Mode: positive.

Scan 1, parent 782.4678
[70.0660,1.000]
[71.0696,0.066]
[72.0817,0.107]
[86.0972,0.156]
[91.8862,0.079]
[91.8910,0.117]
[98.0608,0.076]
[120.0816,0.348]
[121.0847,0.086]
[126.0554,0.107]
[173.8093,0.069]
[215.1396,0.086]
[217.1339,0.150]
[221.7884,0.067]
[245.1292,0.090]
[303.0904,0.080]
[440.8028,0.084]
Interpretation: Fragments with one fitting formula: 126.0554 C6H8NO2+, 120.0816 C8H10N+, 98.0608 C5H8NO+, 86.0972 C5H12N+. Possible markers: 120.0816 (phenylalanine immonium), 86.0972 (leucine or isoleucine immonium). Retention 381 s.

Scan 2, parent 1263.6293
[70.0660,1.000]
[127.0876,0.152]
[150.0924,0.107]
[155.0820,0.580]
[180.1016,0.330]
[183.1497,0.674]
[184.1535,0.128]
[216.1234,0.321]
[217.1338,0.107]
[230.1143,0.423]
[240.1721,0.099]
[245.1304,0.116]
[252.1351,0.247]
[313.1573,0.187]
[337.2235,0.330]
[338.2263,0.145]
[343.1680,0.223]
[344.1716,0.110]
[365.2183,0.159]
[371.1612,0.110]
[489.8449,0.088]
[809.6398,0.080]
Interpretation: Fragments with one fitting formula: 155.0820 C7H11N2O2+, 150.0924 C9H12NO+. Retention 354 s.

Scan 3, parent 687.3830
[70.0660,1.000] (C4H8N+)
[72.0816,0.103] (C4H10N+)
[84.0814,0.062] (C5H10N+)
[86.0972,0.313] (C5H12N+)
[91.8864,0.040]
[91.8914,0.046]
[110.0715,0.108] (C5H8N3+)
[116.0712,0.220] (C5H10NO2+)
[120.0812,0.064] (C8H10N+)
[129.1027,0.049] (C6H13N2O+)
[166.0615,0.042] (C7H8N3O2+)
[169.1339,0.068] (C9H17N2O+)
[176.0823,0.059] (C9H10N3O+)
[183.1496,0.668] (C10H19N2O+)
[197.1289,0.083] (C10H17N2O2+)
[204.0771,0.039]
[211.1449,0.506] (C11H19N2O2+)
[221.1037,0.447] (C10H13N4O2+)
[229.1556,0.095] (C11H21N2O3+)
[249.0987,0.823] (C11H13N4O3+)
[326.2081,0.157] (C16H28N3O4+)
[362.1829,0.171]
Interpretation: Ion C33H51N8O8+, likely [M+H]+ of C33H50N8O8; structure open. Likely class: Polypeptides. Retention 332 s.

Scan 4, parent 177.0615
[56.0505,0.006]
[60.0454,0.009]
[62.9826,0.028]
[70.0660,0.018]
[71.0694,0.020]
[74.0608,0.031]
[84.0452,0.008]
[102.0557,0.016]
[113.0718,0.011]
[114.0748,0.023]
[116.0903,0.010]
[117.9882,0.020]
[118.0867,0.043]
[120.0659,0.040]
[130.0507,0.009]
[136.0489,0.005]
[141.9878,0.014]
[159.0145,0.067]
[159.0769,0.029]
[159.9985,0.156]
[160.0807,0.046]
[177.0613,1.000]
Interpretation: Neutral losses: C3H9N to 117.9882. Retention 38 s.

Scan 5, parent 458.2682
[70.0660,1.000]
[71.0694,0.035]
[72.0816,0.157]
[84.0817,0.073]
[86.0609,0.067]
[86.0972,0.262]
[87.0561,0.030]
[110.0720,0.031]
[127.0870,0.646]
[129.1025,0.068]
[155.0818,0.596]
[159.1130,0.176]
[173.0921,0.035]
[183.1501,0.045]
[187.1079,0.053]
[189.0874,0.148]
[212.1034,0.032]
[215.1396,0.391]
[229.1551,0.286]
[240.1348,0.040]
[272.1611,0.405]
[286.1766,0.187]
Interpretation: Fragments with one fitting formula: 159.1130 C7H15N2O2+, 155.0818 C7H11N2O2+, 129.1025 C6H13N2O+, 127.0870 C6H11N2O+, 86.0972 C5H12N+, 86.0609 C4H8NO+, 72.0816 C4H10N+. Possible markers: 86.0972 (leucine or isoleucine immonium). Retention 127 s.

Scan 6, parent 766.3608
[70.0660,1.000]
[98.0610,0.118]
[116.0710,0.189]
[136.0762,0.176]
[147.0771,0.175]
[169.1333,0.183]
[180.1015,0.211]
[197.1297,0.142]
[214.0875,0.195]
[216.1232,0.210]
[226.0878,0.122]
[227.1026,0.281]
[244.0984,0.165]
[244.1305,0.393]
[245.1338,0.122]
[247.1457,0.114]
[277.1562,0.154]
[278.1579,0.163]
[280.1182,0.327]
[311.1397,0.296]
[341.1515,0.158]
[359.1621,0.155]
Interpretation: Fragments with one fitting formula: 147.0771 C5H11N2O3+, 136.0762 C8H10NO+, 116.0710 C5H10NO2+. Possible markers: 136.0762 (tyrosine immonium). Retention 198 s.

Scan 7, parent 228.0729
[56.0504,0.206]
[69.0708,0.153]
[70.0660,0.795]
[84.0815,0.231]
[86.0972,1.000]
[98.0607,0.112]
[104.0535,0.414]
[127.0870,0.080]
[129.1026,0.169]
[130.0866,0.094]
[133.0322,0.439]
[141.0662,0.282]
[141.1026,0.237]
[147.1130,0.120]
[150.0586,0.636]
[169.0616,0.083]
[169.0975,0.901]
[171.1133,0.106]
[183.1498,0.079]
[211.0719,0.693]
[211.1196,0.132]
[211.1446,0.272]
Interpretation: Fragments with one fitting formula: 169.0616 C7H9N2O3+, 147.1130 C6H15N2O2+. Retention 50 s.

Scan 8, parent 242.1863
[70.0659,0.044] (C4H8N+)
[84.0815,0.196] (C5H10N+)
[85.0404,0.059] (C3H5N2O+)
[86.0972,0.116] (C5H12N+)
[110.0719,0.035]
[112.0762,0.056] (C6H10NO+)
[113.0351,0.040] (C4H5N2O2+)
[113.1078,0.054] (C6H13N2+)
[129.1027,0.079] (C6H13N2O+)
[141.0662,0.081] (C6H9N2O2+)
[141.1025,0.168] (C7H13N2O+)
[152.1436,0.035]
[169.0975,0.056] (C8H13N2O2+ (loss of C4H11N))
[197.1653,0.200] (C11H21N2O+ (loss of CH3NO))
[225.1248,0.470]
[225.1599,1.000] (C12H21N2O2+ (loss of NH3))
[242.1878,0.657] (C12H24N3O2+ precursor)
Interpretation: Ion C12H24N3O2+, likely [M+H]+ of C12H23N3O2; structure open. Retention 44 s.
Candidates for C12H23N3O2 [M+H]+, with the chance of each: 3-(4-aminobutyl)-6-(2-methylpropyl)piperazine-2,5-dione, CC(C)CC1NC(=O)C(CCCCN)NC1=O (0.40); 3-(4-aminobutyl)-6-[(2S)-butan-2-yl]piperazine-2,5-dione, CCC(C)C1NC(=O)C(CCCCN)NC1=O (in silico) (0.10); something else (0.50)

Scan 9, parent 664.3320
[56.0504,0.109] (C3H6N+)
[70.0660,0.562] (C4H8N+)
[74.0609,0.487] (C3H8NO+)
[84.0452,0.345] (C4H6NO+)
[84.0815,0.146] (C5H10N+)
[86.0972,0.393] (C5H12N+)
[101.0716,0.203] (C4H9N2O+)
[102.0556,0.214] (C4H8NO2+)
[110.0719,1.000] (C5H8N3+)
[111.0753,0.157]
[116.0711,0.519] (C5H10NO2+)
[129.1027,0.234] (C6H13N2O+)
[140.0709,0.482] (C7H10NO2+)
[156.0773,0.096] (C6H10N3O2+)
[168.0659,0.161] (C8H10NO3+)
[185.0926,0.155] (C8H13N2O3+)
[203.1030,0.528]
[204.1065,0.159]
[217.0832,0.090]
[231.0981,0.163]
[235.1193,0.163]
[245.0773,0.130]
Interpretation: Ion formula probably C28H47N7NaO10+. This ion alone may not settle the call. Retention 229 s.

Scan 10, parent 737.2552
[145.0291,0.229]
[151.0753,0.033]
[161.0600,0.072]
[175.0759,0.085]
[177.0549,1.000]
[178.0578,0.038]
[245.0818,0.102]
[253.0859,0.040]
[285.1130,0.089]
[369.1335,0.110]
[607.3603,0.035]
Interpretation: Ranked ion formulas (unconfirmed): C49H37O7+ (86% of fragment height). Retention 624 s.

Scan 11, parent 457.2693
[70.0660,1.000] (C4H8N+)
[71.0693,0.053]
[72.0816,0.092] (C4H10N+)
[84.0816,0.064] (C5H10N+)
[86.0608,0.045] (C4H8NO+)
[86.0972,0.353] (C5H12N+)
[127.0870,0.287] (C6H11N2O+)
[128.0906,0.093]
[129.1026,0.151] (C6H13N2O+)
[148.0607,0.076] (C5H10NO4+)
[155.0819,0.104] (C7H11N2O2+)
[156.0857,0.046]
[169.1339,0.671] (C9H17N2O+)
[183.1500,0.044] (C10H19N2O+)
[185.1655,0.064] (C10H21N2O+)
[197.1289,0.447] (C10H17N2O2+)
[215.1399,0.058] (C10H19N2O3+)
[231.0979,0.052] (C9H15N2O5+)
[245.1133,0.039]
[261.1451,0.208] (C11H21N2O5+)
[310.2124,0.069] (C16H28N3O3+)
[457.2661,0.076] (C21H37N4O7+ precursor)
Interpretation: Ion C21H37N4O7+, likely [M+H]+ of C21H36N4O7; structure open. Retention 123 s.
Candidates for C21H36N4O7 [M+H]+, with the chance of each: CCC(C)C(NC(=O)C(NC(=O)C1CCCN1)C(C)C)C(=O)NC(CCC(=O)O)C(=O)O (in silico) (0.09); CC(C)CC(NC(=O)C(NC(=O)C1CCCN1)C(C)C)C(=O)NC(CCC(=O)O)C(=O)O (in silico) (0.04); something else (0.87)

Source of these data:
Organism or sample type: Bifidobacterium longum
Instrument: Q Exactive
Run details: strain: ATCC 15697; extract: methanol-water 4:1; time: 18 h; treatment: chemical mixture added; method: C18 reverse phase, positive ESI, Q Exactive
Data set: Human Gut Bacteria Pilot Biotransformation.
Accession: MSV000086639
